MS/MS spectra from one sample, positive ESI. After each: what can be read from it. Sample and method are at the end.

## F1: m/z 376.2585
376.259 : 100 C21H34N3O3+ precursor, 302.185 : 15 C17H24N3O2+, 57.070 : 12 C4H9+ (piece *C(C)(C)C), 293.184 : 8, 209.128 : 6 C11H17N2O2+, 292.201 : 6 C16H26N3O2+ (piece *Nc1cc(NC(=O)C(C)(C)C)cc(NC(=O)C(C)(C)C)c1), 275.174 : 3 C16H23N2O2+ (piece *c1cc(NC(=O)C(C)(C)C)cc(NC(=O)C(C)(C)C)c1), 218.129 : 2 C12H16N3O+, 358.248 : 2 C21H32N3O2+, 210.112 : 1 C11H16NO3+, 303.188 : 1, 126.054 : 1 C6H8NO2+, 219.113 : 1 C12H15N2O2+, 294.188 : 1
Annotation: Likely CC(C)(C)C(=O)Nc1cc(NC(=O)C(C)(C)C)cc(NC(=O)C(C)(C)C)c1 (C21H33N3O3, [M+H]+). Likely class: Benzene and substituted derivatives. Confidence 0.76. RT 5.3 min.
Ranked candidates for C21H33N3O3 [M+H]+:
  CC(C)(C)C(=O)Nc1cc(NC(=O)C(C)(C)C)cc(NC(=O)C(C)(C)C)c1, p=0.76
  something else, p=0.24

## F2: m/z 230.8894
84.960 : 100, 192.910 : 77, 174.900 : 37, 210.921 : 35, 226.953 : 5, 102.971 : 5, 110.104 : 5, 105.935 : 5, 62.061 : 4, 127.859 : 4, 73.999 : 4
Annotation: Likely inorganic or metal-containing ion. Confidence 0.80. RT 5.2 min.

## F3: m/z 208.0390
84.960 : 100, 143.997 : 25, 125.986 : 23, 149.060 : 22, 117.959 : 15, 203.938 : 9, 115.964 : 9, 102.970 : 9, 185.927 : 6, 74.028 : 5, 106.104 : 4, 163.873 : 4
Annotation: Likely inorganic or metal-containing ion. Confidence 0.80. RT 5.0 min.

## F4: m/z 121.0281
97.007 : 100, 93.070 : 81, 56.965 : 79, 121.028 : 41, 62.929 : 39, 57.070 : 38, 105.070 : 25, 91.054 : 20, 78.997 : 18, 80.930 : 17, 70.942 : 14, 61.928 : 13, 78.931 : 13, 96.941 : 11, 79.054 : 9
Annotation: Best ion formula, uncertain: C7H5O2+. Much of the strong signal is not assigned to this ion. RT 5.0 min.

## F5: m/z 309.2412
277.215 : 100 C18H29O2+, 81.070 : 61 C6H9+, 71.086 : 49 C5H11+, 123.080 : 47 C8H11O+, 95.085 : 44 C7H11+, 93.070 : 40 C7H9+, 109.101 : 39 C8H13+, 67.054 : 39 C5H7+, 151.111 : 38 C10H15O+, 107.085 : 37 C8H11+, 99.080 : 32 C6H11O+, 79.054 : 30 C6H7+, 135.116 : 29 C10H15+, 309.241 : 28 C19H33O3+ precursor, 69.070 : 27 C5H9+, 85.101 : 26 C6H13+, 125.096 : 26 C8H13O+, 97.101 : 26 C7H13+, 165.127 : 25 C11H17O+, 121.101 : 25 C9H13+, 119.085 : 22 C9H11+, 83.086 : 18 C6H11+, 259.205 : 13 C18H27O+, 91.054 : 11 C7H7+, 121.065 : 11 C8H9O+, 149.133 : 11 C11H17+, 113.096 : 11 C7H13O+, 161.133 : 11 C12H17+, 133.100 : 10 C10H13+, 109.065 : 10 C7H9O+, 95.049 : 10 C6H7O+, 137.096 : 10 C9H13O+, 147.116 : 10 C11H15+, 179.143 : 9 C12H19O+, 57.070 : 9 C4H9+, 83.049 : 9 C5H7O+
Annotation: Likely the lipid FA 18:3;O methyl ester (C19H32O3, [M+H]+). Confidence 0.73. RT 5.1 min.

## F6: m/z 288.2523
288.252 : 100 C16H34NO3+ precursor, 116.070 : 67 C5H10NO2+, 102.055 : 23 C4H8NO2+, 90.976 : 10, 220.934 : 3, 73.029 : 3 C3H5O2+, 57.070 : 2, 189.174 : 2, 71.086 : 2, 102.942 : 2
Annotation: Likely 2-(dodecylamino)-3-hydroxybutanoic acid, CCCCCCCCCCCCNC(C(=O)O)C(C)O or a close isomer (C16H33NO3, [M+H]+). Likely class: Carboxylic acids and derivatives. Confidence 0.80. RT 5.2 min.
Ranked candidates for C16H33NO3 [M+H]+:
  2-(dodecylamino)-3-hydroxybutanoic acid, CCCCCCCCCCCCNC(C(=O)O)C(C)O, p=0.35
  3-[2-hydroxydodecyl(methyl)amino]propanoic acid, CCCCCCCCCCC(O)CN(C)CCC(=O)O, p=0.06
  something else, p=0.59

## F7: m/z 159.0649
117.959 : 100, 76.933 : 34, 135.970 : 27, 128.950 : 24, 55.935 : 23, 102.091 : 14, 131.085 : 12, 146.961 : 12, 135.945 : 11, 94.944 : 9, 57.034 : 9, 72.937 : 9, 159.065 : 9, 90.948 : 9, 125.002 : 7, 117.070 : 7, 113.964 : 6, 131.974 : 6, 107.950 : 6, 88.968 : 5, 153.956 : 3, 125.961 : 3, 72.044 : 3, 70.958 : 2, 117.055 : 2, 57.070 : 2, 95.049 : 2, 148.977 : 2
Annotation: Ion C7H11O4+, likely [M+H]+ of C7H10O4; structure open. Much of the strong signal is not assigned to this ion. RT 5.1 min.

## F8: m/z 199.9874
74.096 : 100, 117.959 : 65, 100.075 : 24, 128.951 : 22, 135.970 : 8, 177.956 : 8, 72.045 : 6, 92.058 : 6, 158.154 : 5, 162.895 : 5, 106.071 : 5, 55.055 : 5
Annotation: Likely inorganic or metal-containing ion. Confidence 0.80. RT 5.3 min.

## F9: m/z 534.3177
104.107 : 100 C5H14NO+, 184.073 : 99 C5H15NO4P+, 86.097 : 19 C5H12N+, 534.316 : 11 C26H49NO8P+ precursor, 60.081 : 4 C3H10N+, 364.818 : 3, 125.000 : 3, 156.118 : 2, 340.848 : 2, 131.023 : 2, 410.845 : 2, 528.536 : 2, 390.241 : 2, 239.120 : 2, 347.358 : 2
Annotation: Likely the lipid PC 18:2 (C26H48NO8P, [M+H]+). Confidence 0.88. RT 5.0 min.

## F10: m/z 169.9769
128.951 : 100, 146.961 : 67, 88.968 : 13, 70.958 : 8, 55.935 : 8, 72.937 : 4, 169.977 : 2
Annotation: Likely inorganic or metal-containing ion. Confidence 0.80. RT 5.2 min.

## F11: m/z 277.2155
277.215 : 100 C18H29O2+ precursor, 93.070 : 50 C7H9+, 258.269 : 33, 67.054 : 28 C5H7+, 71.086 : 21 C5H11+, 59.912 : 20
Annotation: Ion C18H29O2+, likely [M+H]+ of C18H28O2; structure open. Confidence 0.74. RT 5.0 min.
Ranked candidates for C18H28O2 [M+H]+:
  C=CC1(OC(=O)C(C)(C)CC)CC2CC1C1CCCC21, p=0.04
  6-(10-tetracyclo[6.4.0.02,7.03,6]dodecanyl)hexanoic acid, O=C(O)CCCCCC1CCC2C(C1)C1C3CCC3C21, p=0.03
  something else, p=0.93

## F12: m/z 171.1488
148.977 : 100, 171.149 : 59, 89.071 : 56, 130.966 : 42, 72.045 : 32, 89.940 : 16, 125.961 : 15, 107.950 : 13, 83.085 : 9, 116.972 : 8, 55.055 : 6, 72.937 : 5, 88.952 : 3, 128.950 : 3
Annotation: Best ion formula, uncertain: C9H19N2O+. Much of the strong signal is not assigned to this ion. RT 5.3 min.

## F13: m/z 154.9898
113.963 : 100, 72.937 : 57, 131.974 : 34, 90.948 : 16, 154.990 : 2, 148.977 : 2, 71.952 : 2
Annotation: Likely inorganic or metal-containing ion. Confidence 0.80. RT 5.0 min.

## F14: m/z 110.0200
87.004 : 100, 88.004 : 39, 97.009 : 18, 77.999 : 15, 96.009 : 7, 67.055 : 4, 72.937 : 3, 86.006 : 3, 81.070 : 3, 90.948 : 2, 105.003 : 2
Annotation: Probably not a sample metabolite as such: magnesium adduct ion, MgC2H4N3O+. Confidence 0.91. RT 5.2 min.

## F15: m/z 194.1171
194.117 : 100 C11H16NO2+ precursor, 135.044 : 62 C8H7O2+, 58.066 : 18 C3H8N+, 148.976 : 4, 111.968 : 4, 107.049 : 3 C7H7O+, 136.047 : 3, 71.952 : 2
Annotation: Tentatively (4-carboxyphenyl)methyl-trimethylazanium, C[N+](C)(C)Cc1ccc(C(=O)O)cc1 (C11H16NO2, [M]+). Confidence 0.58. RT 5.2 min.
Ranked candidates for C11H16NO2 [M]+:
  (4-carboxyphenyl)methyl-trimethylazanium, C[N+](C)(C)Cc1ccc(C(=O)O)cc1, p=0.58
  (3-carboxyphenyl)methyl-trimethylazanium, C[N+](C)(C)Cc1cccc(C(=O)O)c1, p=0.06
  something else, p=0.36

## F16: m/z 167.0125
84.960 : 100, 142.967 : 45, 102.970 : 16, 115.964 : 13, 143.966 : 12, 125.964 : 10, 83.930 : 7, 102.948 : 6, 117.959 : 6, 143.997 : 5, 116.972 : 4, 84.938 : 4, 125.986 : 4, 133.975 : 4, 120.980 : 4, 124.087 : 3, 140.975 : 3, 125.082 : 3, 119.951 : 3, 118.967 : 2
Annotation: Likely inorganic or metal-containing ion. Confidence 0.80. RT 5.3 min.

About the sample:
Source: Mus musculus
MS platform: Q Exactive
Preparation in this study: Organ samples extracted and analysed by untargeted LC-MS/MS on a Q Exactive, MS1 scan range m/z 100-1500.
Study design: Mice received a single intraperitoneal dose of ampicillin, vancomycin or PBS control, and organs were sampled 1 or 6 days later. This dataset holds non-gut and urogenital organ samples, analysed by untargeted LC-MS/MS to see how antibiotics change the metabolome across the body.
Sample: sex: female
Study: ABX 3D Mouse Plates 22-28
